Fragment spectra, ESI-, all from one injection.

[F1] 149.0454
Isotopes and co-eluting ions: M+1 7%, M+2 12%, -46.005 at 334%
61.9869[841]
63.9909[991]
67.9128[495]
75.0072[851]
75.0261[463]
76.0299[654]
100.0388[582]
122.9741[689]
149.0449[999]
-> Tentative composition C5H9O5-. A better scan would help confirm this. Much of the strong signal is not assigned to this ion. Eluted at 291 s. Collision energy 35.

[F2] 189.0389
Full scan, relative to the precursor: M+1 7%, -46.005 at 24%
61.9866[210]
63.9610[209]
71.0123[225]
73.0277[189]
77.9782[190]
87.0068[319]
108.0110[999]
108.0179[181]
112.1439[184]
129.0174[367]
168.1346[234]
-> Tentative composition C7H9O6-. A better scan would help confirm this. Much of the strong signal is not assigned to this ion. Eluted at 294 s. Collision energy 35.

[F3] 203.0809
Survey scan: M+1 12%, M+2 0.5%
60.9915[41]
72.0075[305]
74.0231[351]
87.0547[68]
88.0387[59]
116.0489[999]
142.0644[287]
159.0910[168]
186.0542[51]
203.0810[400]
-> Tentative composition C11H11N2O2-. This spectrum alone may not be enough to confirm it. Much of the strong signal is not assigned to this ion. Eluted at 297 s. Collision energy 35.

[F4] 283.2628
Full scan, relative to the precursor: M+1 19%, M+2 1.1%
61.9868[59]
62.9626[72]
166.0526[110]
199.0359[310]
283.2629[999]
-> Tentative composition C18H35O2-. Eluted at 298 s. Collision energy 35.

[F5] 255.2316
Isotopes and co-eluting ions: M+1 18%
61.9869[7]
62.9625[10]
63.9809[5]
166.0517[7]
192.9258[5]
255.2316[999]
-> Tentative composition C16H31O2-. Eluted at 300 s. Collision energy 35.

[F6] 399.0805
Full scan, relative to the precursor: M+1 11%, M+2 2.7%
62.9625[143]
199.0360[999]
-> Possibly a dimer of the ion at 199.0360. Ranked ion formulas (unconfirmed): C21H20O4PS- 0.75. If right, neutral C21H21O4PS, [M-H]-. Eluted at 304 s. Collision energy 35.

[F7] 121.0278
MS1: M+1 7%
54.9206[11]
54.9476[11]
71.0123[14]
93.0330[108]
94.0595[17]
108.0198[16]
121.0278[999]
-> Neutral losses: CO to 93.0330. Small ions: 108.0198 C4H2N3O-. Eluted at 307 s. Collision energy 35.

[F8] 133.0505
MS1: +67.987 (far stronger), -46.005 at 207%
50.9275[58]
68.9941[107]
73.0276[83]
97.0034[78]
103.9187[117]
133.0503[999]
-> Tentative composition C5H9O4-. Eluted at 310 s. Collision energy 35.

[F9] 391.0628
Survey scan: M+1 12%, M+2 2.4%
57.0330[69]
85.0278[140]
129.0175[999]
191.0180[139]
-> No annotation. Eluted at 313 s. Collision energy 35.

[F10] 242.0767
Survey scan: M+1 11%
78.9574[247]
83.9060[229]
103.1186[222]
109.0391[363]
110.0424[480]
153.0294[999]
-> The ion is C9H12N3O5-. A better scan would help confirm this. Eluted at 316 s. Collision energy 35.

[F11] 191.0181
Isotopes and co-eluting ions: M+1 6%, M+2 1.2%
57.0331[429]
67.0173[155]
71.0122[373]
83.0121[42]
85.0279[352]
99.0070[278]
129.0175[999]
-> Tentative composition C6H7O7-. A better scan would help confirm this. Much of the strong signal is not assigned to this ion. Eluted at 319 s. Collision energy 35.

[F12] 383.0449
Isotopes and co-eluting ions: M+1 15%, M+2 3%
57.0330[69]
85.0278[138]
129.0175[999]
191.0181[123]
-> The ion is C12H15O14-. This ion alone may not settle the call. Much of the strong signal is not assigned to this ion. Eluted at 319 s. Collision energy 35.

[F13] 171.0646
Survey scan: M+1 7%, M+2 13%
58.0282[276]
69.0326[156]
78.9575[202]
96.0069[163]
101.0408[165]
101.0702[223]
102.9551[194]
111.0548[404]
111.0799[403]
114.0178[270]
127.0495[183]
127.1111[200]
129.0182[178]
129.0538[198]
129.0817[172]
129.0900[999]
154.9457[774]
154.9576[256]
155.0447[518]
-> Neutral losses: C2H2O to 129.0538, C3H6 to 129.0182. Eluted at 322 s. Collision energy 35.

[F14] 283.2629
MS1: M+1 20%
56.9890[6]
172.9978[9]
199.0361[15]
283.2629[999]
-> Tentative composition C18H35O2-. Eluted at 322 s. Collision energy 35.

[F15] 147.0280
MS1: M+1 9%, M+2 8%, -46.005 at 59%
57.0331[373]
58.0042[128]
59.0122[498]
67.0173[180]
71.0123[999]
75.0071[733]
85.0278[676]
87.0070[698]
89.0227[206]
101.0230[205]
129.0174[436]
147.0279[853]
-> Neutral losses: H2O to 129.0174, CH2O2 to 101.0230, C2H4O2 to 87.0070. Eluted at 325 s. Collision energy 35.

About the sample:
Organism: Mus musculus
Mass spectrometer: Thermo Q Exactive Orbitrap
Study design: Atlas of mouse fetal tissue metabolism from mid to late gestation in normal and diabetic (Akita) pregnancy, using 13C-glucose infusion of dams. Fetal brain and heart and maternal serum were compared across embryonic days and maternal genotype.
Treatment: 13C-glucose infusion of dam for 3 hours
Health: diabetic pregnancy (hyperglycemic)
Material: fetal heart
Time: embryonic day 12
Genotype: Akita diabetic dam
Project: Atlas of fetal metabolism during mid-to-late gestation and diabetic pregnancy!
